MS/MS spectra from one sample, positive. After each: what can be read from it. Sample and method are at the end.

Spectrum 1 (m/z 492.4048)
100.1124  100% | 60.0816  90% | 85.1017  47% C6H13+ | 71.0862  36% C5H11+ | 149.0230  35% C8H5O3+ | 101.1158  29% | 59.0611  20% | 83.0860  12% C6H11+ | 57.0707  12% C4H9+ | 102.0917  5% | 78.8797  5% | 219.8247  5%
Interpretation: Ion formula probably C30H54NO4+. The call may need more than this one scan. RT 21.1 min.

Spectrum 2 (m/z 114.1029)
71.0611  100% C3H7N2+ loss of C2H5N | 114.1029  66% precursor | 96.0813  37% | 58.0660  23% C3H8N+ loss of C2H4N2 | 88.9373  18% | 55.0187  15% | 70.0658  12% C4H8N+ loss of CH4N2 | 56.0503  7% C3H6N+ loss of C2H6N2 | 72.0451  5% | 94.0655  5% | 97.0847  4% | 72.0815  4% C4H10N+ loss of CH2N2
Interpretation: Likely formula C5H11N3 ([M+H]+, ion C5H12N3+). RT 21.3 min.

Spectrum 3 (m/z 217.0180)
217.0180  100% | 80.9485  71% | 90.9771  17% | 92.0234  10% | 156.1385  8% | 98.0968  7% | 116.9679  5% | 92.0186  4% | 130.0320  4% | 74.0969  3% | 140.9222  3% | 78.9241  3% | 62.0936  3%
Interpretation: Reads as inorganic or metal-containing ion. This scan alone may not settle the call. RT 21.2 min.

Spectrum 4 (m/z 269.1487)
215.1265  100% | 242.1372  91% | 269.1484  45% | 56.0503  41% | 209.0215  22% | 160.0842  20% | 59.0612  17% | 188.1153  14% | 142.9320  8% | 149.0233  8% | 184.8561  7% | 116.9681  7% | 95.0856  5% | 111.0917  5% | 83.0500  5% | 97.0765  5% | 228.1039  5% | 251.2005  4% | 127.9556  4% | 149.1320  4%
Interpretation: Fragments with one fitting formula: 111.0917 C6H11N2+, 95.0856 C7H11+. No confident formula. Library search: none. RT 21.2 min.

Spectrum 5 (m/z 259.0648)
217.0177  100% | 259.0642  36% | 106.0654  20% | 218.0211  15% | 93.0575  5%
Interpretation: Mass differences fit C3H6 to 217.0177. Fragments with one fitting formula: 106.0654 C7H8N+. No confident formula. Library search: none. RT 21.4 min.

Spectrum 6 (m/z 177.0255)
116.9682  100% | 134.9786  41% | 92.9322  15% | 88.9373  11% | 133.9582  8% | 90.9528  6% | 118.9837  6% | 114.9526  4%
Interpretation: Reads as inorganic or metal-containing ion. RT 21.5 min.

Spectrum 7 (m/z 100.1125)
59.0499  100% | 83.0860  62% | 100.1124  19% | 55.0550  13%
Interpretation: The ion is C6H14N+. Some main peaks are unassigned, so the spectrum may be mixed. RT 21.5 min.

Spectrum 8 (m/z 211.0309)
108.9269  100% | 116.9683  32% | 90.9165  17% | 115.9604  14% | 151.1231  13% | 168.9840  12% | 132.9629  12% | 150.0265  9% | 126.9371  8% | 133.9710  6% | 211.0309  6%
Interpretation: Reads as inorganic or metal-containing ion. RT 21.3 min.

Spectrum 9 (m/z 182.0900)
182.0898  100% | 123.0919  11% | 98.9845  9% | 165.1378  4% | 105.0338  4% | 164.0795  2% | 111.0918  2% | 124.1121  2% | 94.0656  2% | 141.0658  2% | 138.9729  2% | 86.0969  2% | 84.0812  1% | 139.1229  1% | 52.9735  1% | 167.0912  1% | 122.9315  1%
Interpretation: The ion is C6H13N3NaO2+. This ion alone may not settle the call. RT 21.3 min.

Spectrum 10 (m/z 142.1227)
71.0611  100% | 72.0451  68% C3H6NO+ loss of C5H10 | 142.1226  65% precursor | 84.0814  47% C5H10N+ loss of C3H6O | 58.0659  36% C3H8N+ loss of C5H8O
Interpretation: The ion is C8H16NO+. RT 21.4 min.

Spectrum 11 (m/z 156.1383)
58.0659  100% C3H8N+ loss of C6H10O | 156.1382  71% precursor | 98.0969  39% C6H12N+ loss of C3H6O | 96.0812  19% C6H10N+ loss of C3H8O | 70.0658  8% C4H8N+ loss of C5H10O | 97.0766  5%
Interpretation: [M+H]+ of C9H17NO; best candidate, uncertain: Triacetonamine, CC1(C)CC(=O)CC(C)(C)N1. RT 21.4 min.
Possible structures for C9H17NO [M+H]+ (probability): Triacetonamine, CC1(C)CC(=O)CC(C)(C)N1, p=0.66 | other, p=0.34

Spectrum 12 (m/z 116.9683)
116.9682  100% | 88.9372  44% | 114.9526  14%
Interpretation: Reads as inorganic or metal-containing ion. RT 21.2 min.

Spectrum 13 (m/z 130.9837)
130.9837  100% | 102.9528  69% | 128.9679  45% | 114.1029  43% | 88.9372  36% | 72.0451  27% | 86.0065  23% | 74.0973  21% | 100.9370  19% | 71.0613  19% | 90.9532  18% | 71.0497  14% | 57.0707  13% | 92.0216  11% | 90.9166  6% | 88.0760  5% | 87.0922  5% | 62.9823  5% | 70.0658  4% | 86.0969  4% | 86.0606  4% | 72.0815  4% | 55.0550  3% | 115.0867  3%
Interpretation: Mass differences fit C2H4 to 102.9528, C3H6 to 88.9372. No confident formula. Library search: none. RT 21.5 min.

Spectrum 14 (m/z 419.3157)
149.0233  100% C8H5O3+ | 71.0862  96% C5H11+ | 85.1018  57% C6H13+ | 57.0708  44% C4H9+ | 127.1479  7% C9H19+ | 195.0360  7% | 135.0018  5% | 384.2145  5% | 351.1571  4% | 370.9666  4%
Interpretation: Likely formula C26H42O4 ([M+H]+, ion C26H43O4+). RT 21.3 min.
Possible structures for C26H42O4 [M+H]+ (probability): Diisononyl phthalate, CC(C)CCCCCCOC(=O)c1ccccc1C(=O)OCCCCCCC(C)C, p=0.30 | Bis(3,5,5-trimethylhexyl) phthalate, CC(CCOC(=O)c1ccccc1C(=O)OCCC(C)CC(C)(C)C)CC(C)(C)C, p=0.05 | bis(2,4-dimethylheptyl) benzene-1,2-dicarboxylate, CCCC(C)CC(C)COC(=O)c1ccccc1C(=O)OCC(C)CC(C)CCC, p=0.03 | other, p=0.62

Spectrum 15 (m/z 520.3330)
89.0602  100% C4H9O2+ (piece *CCOCCO) | 133.0857  46% C6H13O3+ (piece *CCOCCOCCO) | 503.3066  44% C22H47O12+ loss of NH3 | 264.2680  11% | 58.0658  10% | 520.3298  10% precursor | 184.0725  9% | 221.1375  8% | 59.0610  8% | 466.3238  6% | 153.0816  6% | 251.7232  6% | 95.0854  6% C7H11+ | 92.0202  6% | 144.9774  6% C4HO6+ | 177.1136  6% C8H17O4+ (piece *CCOCCOCCOCCO) | 227.9507  5% | 374.1973  5% | 71.9178  4%
Interpretation: Likely undecaethylene glycol, OCCOCCOCCOCCOCCOCCOCCOCCOCCOCCOCCO (C22H46O12, [M+NH4]+). RT 21.4 min.
Possible structures for C22H46O12 [M+NH4]+ (probability): undecaethylene glycol, OCCOCCOCCOCCOCCOCCOCCOCCOCCOCCOCCO, p=0.79 | other, p=0.21

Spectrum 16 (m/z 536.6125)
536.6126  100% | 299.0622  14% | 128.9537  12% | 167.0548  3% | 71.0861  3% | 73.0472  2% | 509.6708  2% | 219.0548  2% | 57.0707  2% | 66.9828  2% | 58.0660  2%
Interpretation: Reads as siloxane background ion. RT 21.4 min.

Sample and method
Sample origin: Homo sapiens
Instrument: Q-Exactive MS
Study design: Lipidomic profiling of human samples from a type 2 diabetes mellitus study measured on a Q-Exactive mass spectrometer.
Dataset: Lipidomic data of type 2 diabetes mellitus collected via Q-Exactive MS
Keywords: metabolomics
Accession: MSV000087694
